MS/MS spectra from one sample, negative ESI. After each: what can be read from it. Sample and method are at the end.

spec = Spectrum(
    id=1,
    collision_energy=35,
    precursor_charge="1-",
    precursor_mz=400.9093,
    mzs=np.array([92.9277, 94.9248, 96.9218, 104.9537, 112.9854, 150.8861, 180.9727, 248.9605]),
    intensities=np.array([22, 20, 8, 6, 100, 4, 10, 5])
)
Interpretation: Likely inorganic or metal-containing ion. tR 0.6 min.

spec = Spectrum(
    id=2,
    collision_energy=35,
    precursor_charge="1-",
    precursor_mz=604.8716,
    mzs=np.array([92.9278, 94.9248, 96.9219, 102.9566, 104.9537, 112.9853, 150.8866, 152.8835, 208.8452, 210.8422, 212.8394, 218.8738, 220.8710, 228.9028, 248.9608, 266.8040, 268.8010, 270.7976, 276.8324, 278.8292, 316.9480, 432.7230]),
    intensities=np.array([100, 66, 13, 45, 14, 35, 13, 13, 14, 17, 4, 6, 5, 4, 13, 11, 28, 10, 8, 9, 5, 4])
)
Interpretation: Likely inorganic or metal-containing ion. tR 0.6 min.

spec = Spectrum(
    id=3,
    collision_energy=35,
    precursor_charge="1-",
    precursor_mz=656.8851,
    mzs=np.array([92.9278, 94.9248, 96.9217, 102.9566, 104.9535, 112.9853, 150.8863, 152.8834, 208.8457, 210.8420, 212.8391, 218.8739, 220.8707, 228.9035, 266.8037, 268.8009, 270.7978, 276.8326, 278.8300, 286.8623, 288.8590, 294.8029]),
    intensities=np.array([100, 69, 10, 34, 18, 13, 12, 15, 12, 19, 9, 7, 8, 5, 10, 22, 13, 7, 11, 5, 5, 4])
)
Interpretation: Likely inorganic or metal-containing ion. tR 0.6 min.

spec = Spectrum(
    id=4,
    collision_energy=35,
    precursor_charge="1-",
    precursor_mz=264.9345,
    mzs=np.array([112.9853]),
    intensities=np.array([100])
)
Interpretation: Likely inorganic or metal-containing ion. tR 0.6 min.

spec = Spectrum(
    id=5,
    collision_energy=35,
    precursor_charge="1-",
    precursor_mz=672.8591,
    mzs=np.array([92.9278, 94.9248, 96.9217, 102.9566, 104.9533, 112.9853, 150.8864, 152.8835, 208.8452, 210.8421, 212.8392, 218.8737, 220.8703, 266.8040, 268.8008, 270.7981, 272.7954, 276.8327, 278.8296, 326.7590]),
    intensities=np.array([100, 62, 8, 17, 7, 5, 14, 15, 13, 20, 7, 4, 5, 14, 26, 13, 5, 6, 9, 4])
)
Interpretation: Likely inorganic or metal-containing ion. tR 0.6 min.

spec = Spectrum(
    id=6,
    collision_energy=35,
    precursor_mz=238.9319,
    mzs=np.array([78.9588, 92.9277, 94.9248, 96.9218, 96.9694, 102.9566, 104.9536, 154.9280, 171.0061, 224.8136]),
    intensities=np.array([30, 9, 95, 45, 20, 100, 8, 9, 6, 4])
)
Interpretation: Likely inorganic or metal-containing ion. tR 0.6 min.

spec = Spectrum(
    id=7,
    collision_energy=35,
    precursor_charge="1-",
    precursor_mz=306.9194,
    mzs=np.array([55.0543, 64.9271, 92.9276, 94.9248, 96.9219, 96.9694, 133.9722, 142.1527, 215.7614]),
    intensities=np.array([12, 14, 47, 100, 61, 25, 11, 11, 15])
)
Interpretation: Likely inorganic or metal-containing ion. The spectrum may be mixed. tR 0.6 min.

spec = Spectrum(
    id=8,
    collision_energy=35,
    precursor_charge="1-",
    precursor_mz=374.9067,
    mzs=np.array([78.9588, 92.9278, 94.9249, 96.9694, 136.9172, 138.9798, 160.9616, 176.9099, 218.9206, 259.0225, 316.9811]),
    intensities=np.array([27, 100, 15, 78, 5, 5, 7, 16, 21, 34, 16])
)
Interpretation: Likely inorganic or metal-containing ion. The spectrum may be mixed. tR 0.7 min.

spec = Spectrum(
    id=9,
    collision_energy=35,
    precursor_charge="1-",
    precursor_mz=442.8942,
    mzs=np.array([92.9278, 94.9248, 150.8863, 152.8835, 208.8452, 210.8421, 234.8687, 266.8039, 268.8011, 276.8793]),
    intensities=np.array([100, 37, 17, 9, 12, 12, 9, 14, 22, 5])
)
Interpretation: Likely inorganic or metal-containing ion. tR 0.7 min.

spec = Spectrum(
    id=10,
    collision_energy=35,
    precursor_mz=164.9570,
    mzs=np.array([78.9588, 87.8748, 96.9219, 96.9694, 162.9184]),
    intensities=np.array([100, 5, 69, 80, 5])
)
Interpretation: Likely inorganic or metal-containing ion. tR 0.7 min.

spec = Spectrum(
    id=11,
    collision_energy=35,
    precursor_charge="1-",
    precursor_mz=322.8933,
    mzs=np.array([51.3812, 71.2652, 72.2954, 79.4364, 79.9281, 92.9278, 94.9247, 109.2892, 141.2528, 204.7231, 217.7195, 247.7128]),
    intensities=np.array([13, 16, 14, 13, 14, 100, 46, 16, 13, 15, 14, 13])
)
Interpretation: Likely inorganic or metal-containing ion. This scan alone may not settle the call. tR 0.7 min.

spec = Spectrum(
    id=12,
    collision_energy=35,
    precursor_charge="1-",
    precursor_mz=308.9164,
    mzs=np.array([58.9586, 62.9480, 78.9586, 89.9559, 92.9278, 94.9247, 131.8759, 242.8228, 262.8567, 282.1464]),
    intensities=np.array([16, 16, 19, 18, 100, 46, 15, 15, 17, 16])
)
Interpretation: Likely inorganic or metal-containing ion. The spectrum may be mixed. tR 0.7 min.

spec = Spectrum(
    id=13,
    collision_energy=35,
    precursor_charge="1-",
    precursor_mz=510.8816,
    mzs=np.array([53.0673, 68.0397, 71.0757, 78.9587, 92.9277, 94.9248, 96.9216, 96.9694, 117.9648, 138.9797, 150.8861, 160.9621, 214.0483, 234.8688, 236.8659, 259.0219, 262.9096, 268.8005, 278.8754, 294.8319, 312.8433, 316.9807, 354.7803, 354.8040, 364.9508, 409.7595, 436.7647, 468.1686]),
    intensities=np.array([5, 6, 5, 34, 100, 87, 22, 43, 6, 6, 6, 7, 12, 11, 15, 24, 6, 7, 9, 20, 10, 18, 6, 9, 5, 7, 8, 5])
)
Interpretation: Likely inorganic or metal-containing ion. tR 0.7 min.

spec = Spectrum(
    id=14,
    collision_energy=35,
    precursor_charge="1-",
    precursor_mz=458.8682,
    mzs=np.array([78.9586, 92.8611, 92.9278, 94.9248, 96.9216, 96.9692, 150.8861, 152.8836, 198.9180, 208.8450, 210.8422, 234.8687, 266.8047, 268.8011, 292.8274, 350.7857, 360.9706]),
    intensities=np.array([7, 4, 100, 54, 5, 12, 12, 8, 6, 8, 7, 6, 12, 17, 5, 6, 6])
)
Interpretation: Likely inorganic or metal-containing ion. tR 0.7 min.

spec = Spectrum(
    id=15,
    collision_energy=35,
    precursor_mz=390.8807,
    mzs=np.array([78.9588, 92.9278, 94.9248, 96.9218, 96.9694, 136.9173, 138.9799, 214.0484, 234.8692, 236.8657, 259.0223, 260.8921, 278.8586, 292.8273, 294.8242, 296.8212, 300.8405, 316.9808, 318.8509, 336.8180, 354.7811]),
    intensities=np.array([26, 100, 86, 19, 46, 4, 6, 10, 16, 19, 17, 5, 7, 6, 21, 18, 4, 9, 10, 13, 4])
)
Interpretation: Likely inorganic or metal-containing ion. The spectrum may be mixed. tR 0.7 min.

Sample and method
Organism or sample type: Vibrio cholerae
MS platform: Thermo Fusion Orbitrap
Sample metadata: method: rp neg; material: bacterial cells; strain: N16961 background
Project: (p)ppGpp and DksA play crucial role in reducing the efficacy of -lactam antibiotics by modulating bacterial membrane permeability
